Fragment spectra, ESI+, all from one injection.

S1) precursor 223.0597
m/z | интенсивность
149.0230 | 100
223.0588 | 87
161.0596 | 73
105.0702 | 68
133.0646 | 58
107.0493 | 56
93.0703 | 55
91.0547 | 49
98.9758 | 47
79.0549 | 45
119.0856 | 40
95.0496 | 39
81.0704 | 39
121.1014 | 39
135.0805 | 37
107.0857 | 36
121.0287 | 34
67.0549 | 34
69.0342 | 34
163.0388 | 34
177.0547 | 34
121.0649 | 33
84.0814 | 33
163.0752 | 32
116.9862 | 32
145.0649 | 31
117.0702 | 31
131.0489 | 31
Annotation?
Precursor loses CH2O2 to 177.0547, C2H4O2 to 163.0388. Small ions: 135.0805 C9H11O+, 121.0649 C8H9O+, 119.0856 C9H11+, 117.0702 C9H9+, 107.0493 C7H7O+, 105.0702 C8H9+, 95.0496 C6H7O+, 93.0703 C7H9+, 91.0547 C7H7+, 81.0704 C6H9+. Often a marker: 91.0547 (benzyl or tropylium); isomers are possible. Collision energy 27.5.

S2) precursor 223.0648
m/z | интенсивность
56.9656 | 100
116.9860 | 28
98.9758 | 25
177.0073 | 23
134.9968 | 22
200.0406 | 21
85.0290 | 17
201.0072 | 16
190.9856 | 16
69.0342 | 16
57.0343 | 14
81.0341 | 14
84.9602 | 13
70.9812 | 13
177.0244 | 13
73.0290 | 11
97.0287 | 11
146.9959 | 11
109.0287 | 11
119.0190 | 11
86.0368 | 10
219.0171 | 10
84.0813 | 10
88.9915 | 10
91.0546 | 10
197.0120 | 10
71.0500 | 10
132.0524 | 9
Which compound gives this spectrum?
Small ions: 91.0546 C7H7+, 84.0813 C5H10N+. Collision energy 27.5.

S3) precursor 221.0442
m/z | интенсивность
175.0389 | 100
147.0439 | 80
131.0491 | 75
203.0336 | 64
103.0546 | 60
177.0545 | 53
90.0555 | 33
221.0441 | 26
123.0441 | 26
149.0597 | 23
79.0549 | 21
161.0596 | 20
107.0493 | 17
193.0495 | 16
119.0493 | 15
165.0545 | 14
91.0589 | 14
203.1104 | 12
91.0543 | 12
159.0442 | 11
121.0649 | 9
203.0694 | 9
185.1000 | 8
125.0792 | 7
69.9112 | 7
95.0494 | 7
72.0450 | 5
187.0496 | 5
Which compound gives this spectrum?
C11H9O5+; most likely C11H8O5 as [M+H]+. No structure assigned. Estimated probability 0.87. Collision energy 27.5.
Peak assignments: 221.0441 = C11H9O5+ precursor; 203.0336 = C11H7O4+ (loss of H2O); 193.0495 = C10H9O4+ (loss of CO); 177.0545 = C10H9O3+ (loss of CO2); 175.0389 = C10H7O3+ (loss of CH2O2); 165.0545 = C9H9O3+ (loss of C2O2); 159.0442 = C10H7O2+ (loss of CH2O3); 149.0597 = C9H9O2+ (loss of C2O3); 147.0439 = C9H7O2+ (loss of C2H2O3); 131.0491 = C9H7O+ (loss of C2H2O4); 123.0441 = C7H7O2+ (loss of C4H2O3); 121.0649 = C8H9O+ (loss of C3O4); 119.0493 = C8H7O+; 107.0493 = C7H7O+; 103.0546 = C8H7+; 91.0543 = C7H7+
